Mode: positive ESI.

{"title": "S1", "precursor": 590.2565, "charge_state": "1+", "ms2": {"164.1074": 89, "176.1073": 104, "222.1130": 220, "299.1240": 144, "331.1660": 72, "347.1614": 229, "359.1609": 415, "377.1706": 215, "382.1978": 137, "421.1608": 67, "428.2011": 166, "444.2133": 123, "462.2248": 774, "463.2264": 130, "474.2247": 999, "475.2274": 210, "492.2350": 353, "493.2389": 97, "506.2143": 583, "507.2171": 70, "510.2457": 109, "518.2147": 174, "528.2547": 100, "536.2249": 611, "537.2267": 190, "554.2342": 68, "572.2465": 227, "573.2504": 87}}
Precursor loses H2O to 572.2465, 3 H2O to 536.2249. By mass alone: 164.1074 C10H14NO+. Elutes at 1.4 min.

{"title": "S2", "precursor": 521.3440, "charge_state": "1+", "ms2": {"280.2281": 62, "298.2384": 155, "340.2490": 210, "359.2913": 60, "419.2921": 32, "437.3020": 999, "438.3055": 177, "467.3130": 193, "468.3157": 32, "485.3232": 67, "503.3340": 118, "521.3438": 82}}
Precursor loses H2O to 503.3340, 3 H2O to 467.3130. Tentative formulas, best first: C25H49N2O9+, score 0.83. The first would be C25H48N2O9 as [M+H]+. Elutes at 3.9 min.

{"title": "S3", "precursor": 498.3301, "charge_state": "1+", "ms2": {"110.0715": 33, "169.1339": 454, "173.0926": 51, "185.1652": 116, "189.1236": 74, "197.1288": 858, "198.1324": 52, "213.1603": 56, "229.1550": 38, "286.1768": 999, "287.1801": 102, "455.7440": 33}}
Tentative composition C24H44N5O6+. The call may need more than this one scan. (p = 0.58). Elutes at 2.2 min.

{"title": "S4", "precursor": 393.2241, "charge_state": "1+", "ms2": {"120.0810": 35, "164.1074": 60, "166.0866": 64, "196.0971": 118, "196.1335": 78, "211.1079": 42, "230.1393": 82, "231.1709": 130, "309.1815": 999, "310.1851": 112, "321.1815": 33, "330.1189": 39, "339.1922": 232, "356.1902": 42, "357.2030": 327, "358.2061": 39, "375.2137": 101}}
Precursor loses H2O to 375.2137, 2 H2O to 357.2030, 3 H2O to 339.1922, C6H10O5 to 231.1709. Likely formula C17H32N2O8 ([M+H]+, ion C17H33N2O8+). A better scan would help confirm this. (p = 0.75). Elutes at 0.7 min.

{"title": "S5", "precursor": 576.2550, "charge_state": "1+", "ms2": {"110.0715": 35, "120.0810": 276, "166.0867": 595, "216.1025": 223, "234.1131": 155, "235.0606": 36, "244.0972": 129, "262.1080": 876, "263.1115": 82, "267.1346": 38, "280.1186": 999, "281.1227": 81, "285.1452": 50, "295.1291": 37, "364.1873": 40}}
Tentative composition C28H38N3O10+. (p = 0.56). Elutes at 3.0 min.

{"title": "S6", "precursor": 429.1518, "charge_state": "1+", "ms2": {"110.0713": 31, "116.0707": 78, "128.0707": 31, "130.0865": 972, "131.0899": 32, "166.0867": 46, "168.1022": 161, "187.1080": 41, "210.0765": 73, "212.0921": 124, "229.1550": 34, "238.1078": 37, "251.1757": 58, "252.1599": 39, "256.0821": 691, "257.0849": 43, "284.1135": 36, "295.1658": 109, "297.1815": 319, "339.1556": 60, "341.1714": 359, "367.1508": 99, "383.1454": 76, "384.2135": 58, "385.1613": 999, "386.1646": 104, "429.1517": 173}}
Precursor loses CO2 to 385.1613. By mass alone: 130.0865 C6H12NO2+, 116.0707 C5H10NO2+. Tentative formulas, best first: C19H29N2O5S2+, score 0.47; C18H25N2O10+, score 0.41. Elutes at 2.2 min.

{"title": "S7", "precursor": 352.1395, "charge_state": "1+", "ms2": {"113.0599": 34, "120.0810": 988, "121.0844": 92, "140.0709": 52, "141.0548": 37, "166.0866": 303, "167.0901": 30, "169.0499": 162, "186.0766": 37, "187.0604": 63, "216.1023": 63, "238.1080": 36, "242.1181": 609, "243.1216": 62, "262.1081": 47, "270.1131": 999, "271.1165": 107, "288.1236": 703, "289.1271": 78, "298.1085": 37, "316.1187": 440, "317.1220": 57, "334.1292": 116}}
Precursor loses H2O to 334.1292, 2 H2O to 316.1187, CH2O2 + H2O to 288.1236. Tentatively O=C(O)CCC(CCC(=O)NC(Cc1ccccc1)C(=O)O)C(=O)O or a related isomer (C17H21NO7, [M+H]+). (p = 0.50). Elutes at 3.3 min.

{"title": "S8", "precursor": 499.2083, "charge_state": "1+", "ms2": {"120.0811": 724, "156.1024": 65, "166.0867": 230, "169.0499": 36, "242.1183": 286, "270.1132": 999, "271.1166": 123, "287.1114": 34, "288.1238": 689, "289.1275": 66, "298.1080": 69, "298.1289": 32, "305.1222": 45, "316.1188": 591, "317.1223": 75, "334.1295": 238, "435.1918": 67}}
Tentative composition C26H31N2O8+. (p = 0.77). Elutes at 4.3 min.
Ranked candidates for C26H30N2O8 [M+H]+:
CCOC(=O)c1cc2cc3c(cc2oc1=O)N(CCCC(=O)ON1C(=O)CCC1=O)C(C)(C)CC3C, p=13%
other, p=87%

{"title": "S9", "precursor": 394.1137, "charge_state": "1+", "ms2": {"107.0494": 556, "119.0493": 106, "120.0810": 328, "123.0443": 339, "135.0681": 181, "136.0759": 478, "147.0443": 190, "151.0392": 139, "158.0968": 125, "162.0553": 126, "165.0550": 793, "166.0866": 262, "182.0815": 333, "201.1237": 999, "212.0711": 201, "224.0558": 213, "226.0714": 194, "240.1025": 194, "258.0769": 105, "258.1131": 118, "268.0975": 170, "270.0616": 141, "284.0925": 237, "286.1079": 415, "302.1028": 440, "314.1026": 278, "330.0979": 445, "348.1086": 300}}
Precursor loses CH2O2 to 348.1086, CH2O2 + H2O to 330.0979. Likely formula C18H19NO9 ([M+H]+, ion C18H20NO9+). (p = 0.96). Elutes at 2.9 min.

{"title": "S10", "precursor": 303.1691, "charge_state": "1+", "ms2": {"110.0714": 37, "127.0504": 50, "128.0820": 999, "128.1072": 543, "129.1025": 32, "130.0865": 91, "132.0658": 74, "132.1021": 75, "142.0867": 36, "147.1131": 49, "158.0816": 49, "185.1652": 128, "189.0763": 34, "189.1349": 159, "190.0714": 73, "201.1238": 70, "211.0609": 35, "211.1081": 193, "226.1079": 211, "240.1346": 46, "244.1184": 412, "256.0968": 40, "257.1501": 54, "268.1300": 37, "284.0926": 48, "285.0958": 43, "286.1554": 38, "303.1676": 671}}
By mass alone: 130.0865 C6H12NO2+, 128.1072 C7H14NO+, 128.0820 C5H10N3O+. Elutes at 0.7 min.

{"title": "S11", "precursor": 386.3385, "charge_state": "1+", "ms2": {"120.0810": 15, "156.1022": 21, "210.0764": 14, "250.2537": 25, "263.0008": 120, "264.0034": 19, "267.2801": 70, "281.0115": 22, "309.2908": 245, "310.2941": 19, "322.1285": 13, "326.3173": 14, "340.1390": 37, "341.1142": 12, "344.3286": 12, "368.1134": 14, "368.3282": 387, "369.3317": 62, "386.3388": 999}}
Precursor loses H2O to 368.3282. Likely formula C21H43N3O3 ([M+H]+, ion C21H44N3O3+). (p = 0.71). Elutes at 3.5 min.

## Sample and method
Organism: Streptomyces sp. BK447
Acquired on: Q Exactive
Extract: methanol-water (1:1)
Strain: Streptomyces sp. BK447
Material: culture supernatant
Method: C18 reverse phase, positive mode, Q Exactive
Medium: R2A
Title: Populus trees 153 microbial isolates
